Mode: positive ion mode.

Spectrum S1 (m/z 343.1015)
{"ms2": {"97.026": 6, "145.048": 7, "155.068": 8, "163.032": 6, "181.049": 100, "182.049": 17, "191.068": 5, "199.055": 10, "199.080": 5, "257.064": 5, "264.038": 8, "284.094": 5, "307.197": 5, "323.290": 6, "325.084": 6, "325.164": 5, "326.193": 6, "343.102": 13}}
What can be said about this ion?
The ion is C15H19O9+. A better scan would help confirm this. Retention time: 3.0 min.
Annotated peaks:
m/z 343.102 precursor
m/z 257.064 C11H13O7+
m/z 181.049 C9H9O4+
Candidates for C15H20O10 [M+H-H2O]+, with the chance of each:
COc1cc(C(=O)OCC2OC(O)C(O)C(O)C2O)cc(OC)c1O (0.27)
Benzoic acid + 1O, 2MeO, O-Hex, COc1cc(C(=O)OC2OC(CO)C(O)C(O)C2O)cc(OC)c1O (0.06)
something else (0.67)

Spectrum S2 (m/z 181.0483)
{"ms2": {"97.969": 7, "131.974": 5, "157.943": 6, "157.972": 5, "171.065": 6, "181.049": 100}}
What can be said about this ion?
Best ion formula, uncertain: C9H9O4+. A better scan would help confirm this. Retention time: 3.0 min.

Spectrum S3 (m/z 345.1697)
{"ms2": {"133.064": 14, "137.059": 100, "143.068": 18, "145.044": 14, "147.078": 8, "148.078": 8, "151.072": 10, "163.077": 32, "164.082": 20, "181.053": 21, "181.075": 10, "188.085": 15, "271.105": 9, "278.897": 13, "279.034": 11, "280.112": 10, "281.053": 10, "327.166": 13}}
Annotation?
The ion is C20H25O5+. Retention time: 3.1 min.

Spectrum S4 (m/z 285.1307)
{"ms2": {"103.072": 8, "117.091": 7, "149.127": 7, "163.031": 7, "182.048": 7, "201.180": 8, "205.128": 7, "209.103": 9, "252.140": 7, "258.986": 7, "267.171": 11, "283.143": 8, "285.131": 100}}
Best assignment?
Best ion formula, uncertain: C12H22NaO6+. This ion alone may not settle the call. Retention time: 3.2 min.

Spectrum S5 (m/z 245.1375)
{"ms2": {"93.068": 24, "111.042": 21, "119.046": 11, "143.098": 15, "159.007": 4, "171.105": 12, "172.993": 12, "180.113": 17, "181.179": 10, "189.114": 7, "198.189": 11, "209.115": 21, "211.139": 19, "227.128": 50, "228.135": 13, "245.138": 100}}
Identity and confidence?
Best ion formula, uncertain: C12H21O5+. A better scan would help confirm this. Retention time: 3.2 min.

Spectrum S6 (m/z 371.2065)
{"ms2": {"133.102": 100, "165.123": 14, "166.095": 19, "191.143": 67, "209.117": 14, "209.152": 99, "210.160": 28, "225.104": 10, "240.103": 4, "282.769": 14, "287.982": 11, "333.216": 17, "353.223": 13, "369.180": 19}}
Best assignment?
Best ion formula, uncertain: C19H31O7+. Retention time: 3.2 min.
Annotated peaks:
m/z 209.152 C13H21O2+
m/z 209.117 C12H17O3+
m/z 191.143 C13H19O+
m/z 133.102 C10H13+

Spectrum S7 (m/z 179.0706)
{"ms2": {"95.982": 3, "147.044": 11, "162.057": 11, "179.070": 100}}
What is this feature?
Ion C10H11O3+, likely [M+H]+ of C10H10O3; structure open. Retention time: 3.2 min.

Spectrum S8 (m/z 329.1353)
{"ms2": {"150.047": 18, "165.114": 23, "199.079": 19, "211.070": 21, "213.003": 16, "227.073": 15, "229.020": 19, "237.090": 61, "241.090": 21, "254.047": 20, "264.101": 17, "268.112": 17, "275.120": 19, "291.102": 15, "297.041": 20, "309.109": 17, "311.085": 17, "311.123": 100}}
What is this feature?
Best ion formula, uncertain: C17H22NaO5+. Retention time: 3.2 min.

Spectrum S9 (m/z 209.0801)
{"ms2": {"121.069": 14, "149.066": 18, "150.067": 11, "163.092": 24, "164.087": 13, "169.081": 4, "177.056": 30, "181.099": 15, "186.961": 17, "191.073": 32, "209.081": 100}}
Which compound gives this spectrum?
Ion C11H13O4+, likely [M+H]+ of C11H12O4; structure open. Retention time: 3.2 min.

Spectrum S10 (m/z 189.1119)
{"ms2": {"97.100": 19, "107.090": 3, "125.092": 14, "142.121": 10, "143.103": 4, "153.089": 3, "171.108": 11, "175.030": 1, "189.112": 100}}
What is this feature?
The ion is C9H17O4+. A better scan would help confirm this. Retention time: 3.3 min.

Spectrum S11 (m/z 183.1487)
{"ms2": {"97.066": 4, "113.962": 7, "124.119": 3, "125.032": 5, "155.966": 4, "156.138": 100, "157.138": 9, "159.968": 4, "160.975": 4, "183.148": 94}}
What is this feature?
Ion C10H19N2O+, likely [M+H]+ of C10H18N2O; structure open. A better scan would help confirm this. Retention time: 3.4 min.
Annotated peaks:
m/z 183.148 precursor
m/z 156.138 C9H18NO+

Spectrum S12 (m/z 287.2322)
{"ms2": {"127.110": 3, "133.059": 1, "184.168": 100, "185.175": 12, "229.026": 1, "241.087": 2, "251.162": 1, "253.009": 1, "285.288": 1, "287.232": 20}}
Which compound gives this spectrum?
Best ion formula, uncertain: C15H31N2O3+. A better scan would help confirm this. Retention time: 3.4 min.
Annotated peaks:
m/z 287.232 precursor
m/z 184.168 C11H22NO+

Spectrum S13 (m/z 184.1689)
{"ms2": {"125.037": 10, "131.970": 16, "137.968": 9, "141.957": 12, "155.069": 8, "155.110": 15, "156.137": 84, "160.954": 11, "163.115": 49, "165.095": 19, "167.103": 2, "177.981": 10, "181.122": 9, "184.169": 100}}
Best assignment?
Best ion formula, uncertain: C11H22NO+. Retention time: 3.4 min.

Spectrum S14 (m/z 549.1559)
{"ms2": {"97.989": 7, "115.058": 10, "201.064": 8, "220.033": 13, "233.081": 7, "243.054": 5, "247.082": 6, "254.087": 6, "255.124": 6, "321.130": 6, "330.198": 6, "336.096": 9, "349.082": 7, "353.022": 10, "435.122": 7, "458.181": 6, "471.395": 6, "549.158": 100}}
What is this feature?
Best ion formula, uncertain: C24H30NaO13+. A better scan would help confirm this. Retention time: 3.4 min.

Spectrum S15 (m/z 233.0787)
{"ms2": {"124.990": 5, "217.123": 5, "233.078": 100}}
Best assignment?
The ion is C11H14NaO4+. A better scan would help confirm this. Retention time: 3.4 min.

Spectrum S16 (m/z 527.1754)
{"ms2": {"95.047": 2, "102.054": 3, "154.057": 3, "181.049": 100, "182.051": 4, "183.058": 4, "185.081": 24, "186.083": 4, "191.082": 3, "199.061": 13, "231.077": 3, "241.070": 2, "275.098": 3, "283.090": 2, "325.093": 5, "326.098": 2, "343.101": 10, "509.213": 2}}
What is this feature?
[M+H]+ of C24H30O13; a weak lead is COc1cc(C(=O)OCC2OC(Oc3cc(OC)c(OC)c(OC)c3)C(O)C(O)C2O)cc(OC)c1O or something close to it. Likely class: Tannins. Retention time: 3.4 min.
Annotated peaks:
m/z 343.101 C15H19O9+
m/z 325.093 C15H17O8+
m/z 199.061 C9H11O5+
m/z 185.081 C9H13O4+
m/z 181.049 C9H9O4+
Candidates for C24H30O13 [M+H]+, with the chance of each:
COc1cc(C(=O)OCC2OC(Oc3cc(OC)c(OC)c(OC)c3)C(O)C(O)C2O)cc(OC)c1O (0.12)
COc1cc(OC)c(OC2OC(COC(=O)c3cc(OC)c(O)c(OC)c3)C(O)C(O)C2O)c(OC)c1 (in silico) (0.04)
something else (0.84)

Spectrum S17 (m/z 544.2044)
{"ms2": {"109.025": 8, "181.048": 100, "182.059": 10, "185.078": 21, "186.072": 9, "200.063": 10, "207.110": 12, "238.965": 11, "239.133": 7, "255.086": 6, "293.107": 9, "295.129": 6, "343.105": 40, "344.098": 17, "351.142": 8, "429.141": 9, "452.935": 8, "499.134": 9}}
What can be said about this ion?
The ion is C24H34NO13+. A better scan would help confirm this. Retention time: 3.4 min.

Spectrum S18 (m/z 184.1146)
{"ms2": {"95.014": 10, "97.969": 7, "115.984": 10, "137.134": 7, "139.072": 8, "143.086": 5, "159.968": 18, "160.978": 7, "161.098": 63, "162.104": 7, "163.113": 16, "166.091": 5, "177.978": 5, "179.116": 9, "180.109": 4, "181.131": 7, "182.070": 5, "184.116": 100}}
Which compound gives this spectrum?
No confident formula. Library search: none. Retention time: 3.4 min.

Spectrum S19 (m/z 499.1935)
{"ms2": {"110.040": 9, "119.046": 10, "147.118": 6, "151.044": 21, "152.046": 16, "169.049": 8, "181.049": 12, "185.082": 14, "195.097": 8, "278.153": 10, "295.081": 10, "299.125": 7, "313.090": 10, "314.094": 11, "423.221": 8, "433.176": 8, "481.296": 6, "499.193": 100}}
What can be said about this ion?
Best ion formula, uncertain: C25H32NaO9+. This ion alone may not settle the call. Retention time: 3.5 min.
Annotated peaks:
m/z 499.193 precursor
m/z 299.125 C16H20NaO4+
m/z 295.081 C14H15O7+
m/z 278.153 C16H22O4+•
m/z 185.082 C9H13O4+
m/z 181.049 C9H9O4+
m/z 169.049 C8H9O4+
m/z 152.046 C8H8O3+•
m/z 147.118 C11H15+
m/z 119.046 C6H8NaO+

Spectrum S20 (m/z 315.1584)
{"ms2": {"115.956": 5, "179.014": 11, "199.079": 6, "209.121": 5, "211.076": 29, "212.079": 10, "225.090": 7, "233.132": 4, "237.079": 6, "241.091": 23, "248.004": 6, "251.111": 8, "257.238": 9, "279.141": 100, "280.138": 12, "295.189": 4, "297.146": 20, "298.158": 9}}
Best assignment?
Ion C19H23O4+, likely [M+H]+ of C19H22O4; structure open. Retention time: 3.6 min.

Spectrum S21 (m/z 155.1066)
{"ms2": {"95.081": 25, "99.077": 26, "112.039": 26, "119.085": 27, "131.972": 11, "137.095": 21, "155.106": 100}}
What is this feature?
The ion is C9H15O2+. A better scan would help confirm this. Retention time: 3.7 min.

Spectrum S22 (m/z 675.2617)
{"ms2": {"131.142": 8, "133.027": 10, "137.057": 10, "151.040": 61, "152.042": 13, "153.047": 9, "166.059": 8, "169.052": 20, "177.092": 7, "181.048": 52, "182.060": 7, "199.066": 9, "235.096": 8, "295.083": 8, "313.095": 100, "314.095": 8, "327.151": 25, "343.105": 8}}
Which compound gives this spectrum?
Best ion formula, uncertain: C34H43O14+. A better scan would help confirm this. Much of the strong signal is not assigned to this ion. Retention time: 3.7 min.

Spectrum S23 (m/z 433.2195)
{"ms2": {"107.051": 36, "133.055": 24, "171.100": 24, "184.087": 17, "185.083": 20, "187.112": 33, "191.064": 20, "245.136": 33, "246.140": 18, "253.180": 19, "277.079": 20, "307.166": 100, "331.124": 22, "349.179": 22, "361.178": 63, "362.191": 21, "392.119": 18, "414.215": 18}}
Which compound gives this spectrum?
Best ion formula, uncertain: C24H33O7+. A better scan would help confirm this. Much of the strong signal is not assigned to this ion. Retention time: 3.7 min.

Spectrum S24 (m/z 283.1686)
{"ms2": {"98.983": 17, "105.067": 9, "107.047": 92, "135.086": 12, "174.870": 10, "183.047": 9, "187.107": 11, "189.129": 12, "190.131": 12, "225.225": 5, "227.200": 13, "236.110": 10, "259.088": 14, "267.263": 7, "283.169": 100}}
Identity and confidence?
Best ion formula, uncertain: C19H23O2+. A better scan would help confirm this. Much of the strong signal is not assigned to this ion. Retention time: 3.8 min.

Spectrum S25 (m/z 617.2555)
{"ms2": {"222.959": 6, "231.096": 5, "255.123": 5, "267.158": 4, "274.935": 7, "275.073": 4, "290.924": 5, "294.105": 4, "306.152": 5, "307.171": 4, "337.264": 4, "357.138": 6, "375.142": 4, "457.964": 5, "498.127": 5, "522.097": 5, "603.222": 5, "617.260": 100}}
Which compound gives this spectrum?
Best ion formula, uncertain: C30H42NaO12+. A better scan would help confirm this. Retention time: 3.8 min.

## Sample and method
Organism or sample type: Homo sapiens
Mass spectrometer: maXis
Preparation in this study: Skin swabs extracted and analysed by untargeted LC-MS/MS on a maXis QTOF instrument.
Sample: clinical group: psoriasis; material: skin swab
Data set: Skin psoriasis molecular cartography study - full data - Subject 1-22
Tags: Skin, Psoriasis
Repository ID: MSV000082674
